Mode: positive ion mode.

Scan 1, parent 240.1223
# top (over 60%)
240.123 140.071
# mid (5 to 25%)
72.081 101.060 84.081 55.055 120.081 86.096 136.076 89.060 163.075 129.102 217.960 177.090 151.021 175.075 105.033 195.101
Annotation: Ion C12H18NO4+, likely [M+H]+ of C12H17NO4; structure open. A better scan would help confirm this. It comes off at 1.3 min.
Assigned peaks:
55.055 C4H7+
72.081 C4H10N+
84.081 C5H10N+
86.096 C5H12N+
89.060 C4H9O2+
101.060 C5H9O2+
105.033 C7H5O+
120.081 C8H10N+
136.076 C8H10NO+
140.071 C7H10NO2+
163.075 C10H11O2+
175.075 C11H11O2+
177.090 C11H13O2+
195.101 C11H15O3+
240.123 C12H18NO4+ precursor

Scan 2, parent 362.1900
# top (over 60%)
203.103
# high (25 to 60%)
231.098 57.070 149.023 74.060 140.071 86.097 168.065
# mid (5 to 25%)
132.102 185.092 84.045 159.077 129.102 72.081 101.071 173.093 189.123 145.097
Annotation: Tentatively Thr-Glu-Ile, CCC(C)C(NC(=O)C(CCC(=O)O)NC(=O)C(N)C(C)O)C(=O)O or a related isomer (C15H27N3O7, [M+H]+). Likely class: Polypeptides. It comes off at 1.3 min.
Candidates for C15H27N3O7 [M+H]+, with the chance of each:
Thr-Glu-Leu, CC(C)CC(NC(=O)C(CCC(=O)O)NC(=O)C(N)C(C)O)C(=O)O 0.25
Thr-Glu-Ile, CCC(C)C(NC(=O)C(CCC(=O)O)NC(=O)C(N)C(C)O)C(=O)O 0.09
none of these 0.66
Assigned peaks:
57.070 C4H9+
72.081 C4H10N+
74.060 C3H8NO+
84.045 C4H6NO+
86.097 C5H12N+
101.071 C4H9N2O+
129.102 C6H13N2O+
132.102 C6H14NO2+
140.071 C7H10NO2+
145.097 C6H13N2O2+
149.023 C8H5O3+
159.077 C6H11N2O3+
168.065 C8H10NO3+
173.093 C7H13N2O3+
185.092 C8H13N2O3+
189.123 C8H17N2O3+
203.103 C8H15N2O4+
231.098 C9H15N2O5+

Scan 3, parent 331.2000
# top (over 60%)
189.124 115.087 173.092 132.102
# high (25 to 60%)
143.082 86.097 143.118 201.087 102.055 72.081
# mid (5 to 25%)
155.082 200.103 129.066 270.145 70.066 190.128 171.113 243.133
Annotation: Ion formula probably C14H27N4O5+. A better scan would help confirm this. It comes off at 1.3 min.
Assigned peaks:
70.066 C4H8N+
72.081 C4H10N+
86.097 C5H12N+
102.055 C4H8NO2+
115.087 C5H11N2O+
129.066 C5H9N2O2+
132.102 C6H14NO2+
143.082 C6H11N2O2+
143.118 C7H15N2O+
155.082 C7H11N2O2+
171.113 C8H15N2O2+
173.092 C7H13N2O3+
189.124 C8H17N2O3+
200.103 C8H14N3O3+
201.087 C8H13N2O4+
243.133 C11H19N2O4+
270.145 C12H20N3O4+

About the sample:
Species: Rattus norvegicus
Instrument: Q Exactive
Preparation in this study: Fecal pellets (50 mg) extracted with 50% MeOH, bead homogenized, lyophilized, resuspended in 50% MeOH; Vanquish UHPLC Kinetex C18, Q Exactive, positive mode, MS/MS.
Material: feces
Title: ONR RatStudy
